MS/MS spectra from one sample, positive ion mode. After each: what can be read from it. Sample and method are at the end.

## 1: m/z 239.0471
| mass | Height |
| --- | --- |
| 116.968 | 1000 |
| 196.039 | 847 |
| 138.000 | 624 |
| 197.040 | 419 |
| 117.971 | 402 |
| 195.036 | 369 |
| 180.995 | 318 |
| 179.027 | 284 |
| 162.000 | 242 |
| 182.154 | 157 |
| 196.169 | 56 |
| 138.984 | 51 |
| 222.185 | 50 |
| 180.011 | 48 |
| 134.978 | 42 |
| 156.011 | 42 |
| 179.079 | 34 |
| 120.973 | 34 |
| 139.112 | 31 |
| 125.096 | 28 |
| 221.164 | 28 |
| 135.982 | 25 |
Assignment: Likely inorganic or metal-containing ion. This scan alone may not settle the call. Observed at 83.2 min.

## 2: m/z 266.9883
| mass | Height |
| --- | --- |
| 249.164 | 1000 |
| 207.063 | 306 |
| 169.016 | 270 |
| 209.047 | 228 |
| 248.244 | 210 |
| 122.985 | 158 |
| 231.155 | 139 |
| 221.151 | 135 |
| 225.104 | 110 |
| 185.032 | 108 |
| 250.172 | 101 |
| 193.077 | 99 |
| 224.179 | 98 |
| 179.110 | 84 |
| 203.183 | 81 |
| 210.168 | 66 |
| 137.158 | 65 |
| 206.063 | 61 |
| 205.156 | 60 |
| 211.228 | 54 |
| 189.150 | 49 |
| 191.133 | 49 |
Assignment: Likely inorganic or metal-containing ion. This scan alone may not settle the call. Observed at 83.4 min.

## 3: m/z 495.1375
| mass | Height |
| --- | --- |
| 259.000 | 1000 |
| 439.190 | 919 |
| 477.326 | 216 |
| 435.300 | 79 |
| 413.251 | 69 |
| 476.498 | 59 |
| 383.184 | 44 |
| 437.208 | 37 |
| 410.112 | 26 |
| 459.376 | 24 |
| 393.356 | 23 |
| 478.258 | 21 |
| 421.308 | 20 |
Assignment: Best ion formula, uncertain: C23H25ClN4NaO5+. This ion alone may not settle the call. Observed at 83.2 min.

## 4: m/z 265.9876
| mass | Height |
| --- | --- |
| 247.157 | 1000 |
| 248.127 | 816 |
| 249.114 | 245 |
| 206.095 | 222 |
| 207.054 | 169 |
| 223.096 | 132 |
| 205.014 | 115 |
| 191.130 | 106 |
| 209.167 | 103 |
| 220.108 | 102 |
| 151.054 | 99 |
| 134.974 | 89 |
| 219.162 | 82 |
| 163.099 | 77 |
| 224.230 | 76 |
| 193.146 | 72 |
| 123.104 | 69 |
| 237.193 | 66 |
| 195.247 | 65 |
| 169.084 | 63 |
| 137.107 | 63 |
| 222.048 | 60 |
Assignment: Likely inorganic or metal-containing ion. This scan alone may not settle the call. Observed at 83.4 min.

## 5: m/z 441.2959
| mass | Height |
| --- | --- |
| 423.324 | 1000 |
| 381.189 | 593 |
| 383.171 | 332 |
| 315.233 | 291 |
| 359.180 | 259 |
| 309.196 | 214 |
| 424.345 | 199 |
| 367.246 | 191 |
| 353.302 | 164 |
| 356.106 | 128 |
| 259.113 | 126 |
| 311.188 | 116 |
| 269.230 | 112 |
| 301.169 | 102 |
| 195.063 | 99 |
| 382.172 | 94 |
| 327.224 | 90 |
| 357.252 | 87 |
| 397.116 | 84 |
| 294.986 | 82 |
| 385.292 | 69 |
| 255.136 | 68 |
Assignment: Best ion formula, uncertain: C26H42NaO4+. This scan alone may not settle the call. Observed at 83.3 min.

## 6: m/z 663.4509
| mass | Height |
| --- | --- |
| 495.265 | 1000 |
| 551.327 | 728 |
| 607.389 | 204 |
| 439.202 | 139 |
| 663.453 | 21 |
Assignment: Mass differences fit C4H8 to 607.389. Peaks explained: 607.389 C38H56O4P+, 551.327 C34H48O4P+, 495.265 C30H40O4P+. [M+H]+ of C42H63O4P; best candidate, uncertain: Tris(2,4-di-tert-butylphenyl)phosphate, CC(C)(C)c1ccc(OP(=O)(Oc2ccc(C(C)(C)C)cc2C(C)(C)C)Oc2ccc(C(C)(C)C)cc2C(C)(C)C)c(C(C)(C)C)c1. Class: Organic phosphoric acids and derivatives. Observed at 83.2 min.
Candidates for C42H63O4P [M+H]+, with the chance of each: Tris(2,4-di-tert-butylphenyl)phosphate, CC(C)(C)c1ccc(OP(=O)(Oc2ccc(C(C)(C)C)cc2C(C)(C)C)Oc2ccc(C(C)(C)C)cc2C(C)(C)C)c(C(C)(C)C)c1 54%; tris(3,5-ditert-butylphenyl) phosphate, CC(C)(C)c1cc(OP(=O)(Oc2cc(C(C)(C)C)cc(C(C)(C)C)c2)Oc2cc(C(C)(C)C)cc(C(C)(C)C)c2)cc(C(C)(C)C)c1 4%; none of these 42%

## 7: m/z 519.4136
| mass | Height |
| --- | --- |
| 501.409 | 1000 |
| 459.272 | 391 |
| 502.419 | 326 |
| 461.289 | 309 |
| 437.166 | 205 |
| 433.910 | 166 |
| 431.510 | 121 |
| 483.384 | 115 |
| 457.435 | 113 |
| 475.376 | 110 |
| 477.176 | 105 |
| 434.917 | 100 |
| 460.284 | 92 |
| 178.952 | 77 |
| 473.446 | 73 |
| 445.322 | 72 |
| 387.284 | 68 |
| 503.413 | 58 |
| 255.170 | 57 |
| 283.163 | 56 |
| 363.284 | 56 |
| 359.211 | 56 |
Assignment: Fragments: 475.376 C30H51O4+, 255.170 C13H23N2O3+. Best ion formula, uncertain: C31H55N2O4+. Observed at 83.4 min.

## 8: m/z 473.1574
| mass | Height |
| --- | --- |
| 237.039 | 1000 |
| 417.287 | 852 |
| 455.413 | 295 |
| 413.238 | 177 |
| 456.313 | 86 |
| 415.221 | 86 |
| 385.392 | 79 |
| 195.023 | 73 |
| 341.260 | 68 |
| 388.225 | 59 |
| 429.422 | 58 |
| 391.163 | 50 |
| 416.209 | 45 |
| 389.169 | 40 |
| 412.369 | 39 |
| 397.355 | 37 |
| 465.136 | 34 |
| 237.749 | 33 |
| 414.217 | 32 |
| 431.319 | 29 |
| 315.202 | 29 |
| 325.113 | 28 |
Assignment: Best ion formula, uncertain: C23H26ClN4O5+. This scan alone may not settle the call. Observed at 83.1 min.

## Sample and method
Source: Homo sapiens
Instrument: LTQ Orbitrap Velos
Preparation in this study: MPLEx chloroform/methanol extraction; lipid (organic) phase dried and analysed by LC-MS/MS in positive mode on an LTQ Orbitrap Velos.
Material: Calu-3 2B4 cells
Treatment: MERS-CoV expressing RFP infection
Time: 0 hours
Method: lipidomics, positive mode
Project: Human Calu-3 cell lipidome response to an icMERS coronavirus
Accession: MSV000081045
